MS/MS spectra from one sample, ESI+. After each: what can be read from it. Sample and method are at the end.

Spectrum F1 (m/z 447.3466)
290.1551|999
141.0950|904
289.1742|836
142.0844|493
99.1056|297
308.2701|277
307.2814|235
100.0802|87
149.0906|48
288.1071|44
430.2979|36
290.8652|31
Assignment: Tentative composition C28H47O4+. Some main peaks are unassigned, so the spectrum may be mixed. Retention time: 32.0 min.

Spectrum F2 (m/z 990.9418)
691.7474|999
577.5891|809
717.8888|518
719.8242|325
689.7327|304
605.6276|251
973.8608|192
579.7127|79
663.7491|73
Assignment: Tentative composition C63H124NO6+. Retention time: 32.8 min.

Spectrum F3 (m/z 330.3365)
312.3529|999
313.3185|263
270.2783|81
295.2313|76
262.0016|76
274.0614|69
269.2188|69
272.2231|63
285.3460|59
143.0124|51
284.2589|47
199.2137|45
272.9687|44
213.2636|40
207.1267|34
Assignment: Tentative composition C20H44NO2+. Some main peaks are unassigned, so the spectrum may be mixed. Retention time: 32.5 min.

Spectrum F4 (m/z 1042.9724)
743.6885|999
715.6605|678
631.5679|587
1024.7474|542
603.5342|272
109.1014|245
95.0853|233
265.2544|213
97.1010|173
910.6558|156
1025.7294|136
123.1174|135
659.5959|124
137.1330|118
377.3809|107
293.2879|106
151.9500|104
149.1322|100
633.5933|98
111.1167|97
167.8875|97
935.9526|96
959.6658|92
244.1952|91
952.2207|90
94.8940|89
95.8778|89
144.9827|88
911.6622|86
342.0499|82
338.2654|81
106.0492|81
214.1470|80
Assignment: Ion formula C67H128NO6+; adduct and structure open. Confidence 0.99. Retention time: 32.2 min.
Peaks: 95.0853 C7H11+; 97.1010 C7H13+; 109.1014 C8H13+; 111.1167 C8H15+; 123.1174 C9H15+; 137.1330 C10H17+; 149.1322 C11H17+; 603.5342 C39H71O4+; 631.5679 C41H75O4+; 659.5959 C43H79O4+; 715.6605 C47H87O4+; 935.9526 C65H123O2+

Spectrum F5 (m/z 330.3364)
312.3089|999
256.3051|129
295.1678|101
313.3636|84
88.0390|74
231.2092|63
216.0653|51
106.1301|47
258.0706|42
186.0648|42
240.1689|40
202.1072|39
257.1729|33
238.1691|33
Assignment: Tentative composition C20H44NO2+. Retention time: 32.7 min.

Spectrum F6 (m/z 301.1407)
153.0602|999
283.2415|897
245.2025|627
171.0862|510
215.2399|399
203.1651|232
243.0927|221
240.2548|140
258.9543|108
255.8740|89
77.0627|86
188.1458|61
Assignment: Tentative composition C16H22NaO4+. This scan alone may not settle the call. Some main peaks are unassigned, so the spectrum may be mixed. Retention time: 32.4 min.

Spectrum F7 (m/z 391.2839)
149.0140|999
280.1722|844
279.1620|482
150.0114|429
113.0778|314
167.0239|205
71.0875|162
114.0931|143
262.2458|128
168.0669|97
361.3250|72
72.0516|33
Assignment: Tentative composition C24H39O4+. Some main peaks are unassigned, so the spectrum may be mixed. Retention time: 32.2 min.

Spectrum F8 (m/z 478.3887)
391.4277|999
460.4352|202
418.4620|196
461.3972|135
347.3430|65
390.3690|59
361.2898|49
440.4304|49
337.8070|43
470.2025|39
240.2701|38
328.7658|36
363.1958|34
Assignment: Tentative composition C29H52NO4+. This scan alone may not settle the call. Some main peaks are unassigned, so the spectrum may be mixed. Retention time: 33.1 min.

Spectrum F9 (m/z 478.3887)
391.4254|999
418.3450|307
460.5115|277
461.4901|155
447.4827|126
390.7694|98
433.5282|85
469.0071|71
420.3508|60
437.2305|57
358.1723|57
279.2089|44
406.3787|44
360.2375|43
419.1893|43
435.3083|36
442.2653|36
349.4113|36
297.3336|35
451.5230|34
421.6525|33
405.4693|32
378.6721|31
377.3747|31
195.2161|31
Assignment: Tentative composition C29H52NO4+. Some main peaks are unassigned, so the spectrum may be mixed. Retention time: 31.9 min.

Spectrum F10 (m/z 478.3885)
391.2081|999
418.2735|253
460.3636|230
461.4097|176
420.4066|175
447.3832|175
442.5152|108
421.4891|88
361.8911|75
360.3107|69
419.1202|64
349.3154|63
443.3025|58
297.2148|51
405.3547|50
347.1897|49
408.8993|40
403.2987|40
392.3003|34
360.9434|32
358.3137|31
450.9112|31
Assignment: Tentative composition C29H52NO4+. This scan alone may not settle the call. Some main peaks are unassigned, so the spectrum may be mixed. Retention time: 32.3 min.

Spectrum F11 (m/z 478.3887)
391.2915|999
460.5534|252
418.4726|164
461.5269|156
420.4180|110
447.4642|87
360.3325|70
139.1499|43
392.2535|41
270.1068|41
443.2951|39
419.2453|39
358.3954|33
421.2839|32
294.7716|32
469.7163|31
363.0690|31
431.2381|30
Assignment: Tentative composition C29H52NO4+. Some main peaks are unassigned, so the spectrum may be mixed. Retention time: 32.9 min.

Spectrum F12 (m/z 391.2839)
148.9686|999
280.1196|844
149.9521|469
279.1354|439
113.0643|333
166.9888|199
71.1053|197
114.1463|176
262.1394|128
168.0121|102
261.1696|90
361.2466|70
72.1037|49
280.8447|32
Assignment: Tentative composition C24H39O4+. This scan alone may not settle the call. Some main peaks are unassigned, so the spectrum may be mixed. Retention time: 32.7 min.

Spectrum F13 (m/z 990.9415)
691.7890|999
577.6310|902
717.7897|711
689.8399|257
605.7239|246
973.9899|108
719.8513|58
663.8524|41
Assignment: Tentative composition C63H124NO6+. Retention time: 32.7 min.

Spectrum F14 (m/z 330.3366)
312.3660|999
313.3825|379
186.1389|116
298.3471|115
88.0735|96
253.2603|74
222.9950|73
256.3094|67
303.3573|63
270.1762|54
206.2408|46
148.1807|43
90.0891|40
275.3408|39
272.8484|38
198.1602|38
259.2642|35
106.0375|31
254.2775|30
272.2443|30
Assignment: Ion formula C20H44NO2+; adduct and structure open. Retention time: 33.3 min.

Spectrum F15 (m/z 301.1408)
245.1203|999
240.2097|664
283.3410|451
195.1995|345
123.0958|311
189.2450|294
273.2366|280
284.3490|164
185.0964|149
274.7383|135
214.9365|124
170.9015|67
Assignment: Tentative composition C16H22NaO4+. This scan alone may not settle the call. Retention time: 31.9 min.

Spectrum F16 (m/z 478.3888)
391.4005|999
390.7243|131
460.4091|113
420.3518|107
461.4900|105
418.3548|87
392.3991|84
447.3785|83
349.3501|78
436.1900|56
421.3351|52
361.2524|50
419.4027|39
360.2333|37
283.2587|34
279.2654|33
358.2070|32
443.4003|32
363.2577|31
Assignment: Tentative composition C29H52NO4+. This scan alone may not settle the call. Some main peaks are unassigned, so the spectrum may be mixed. Retention time: 32.5 min.

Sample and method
Source: Homo sapiens
MS platform: LTQ Orbitrap Velos
Sample: dose: 30 uM; material: cultured cells (lipid extract); method: positive ion mode lipidomics, LC-MS/MS; time: 72 h; strain: Huh7 cell line
Project: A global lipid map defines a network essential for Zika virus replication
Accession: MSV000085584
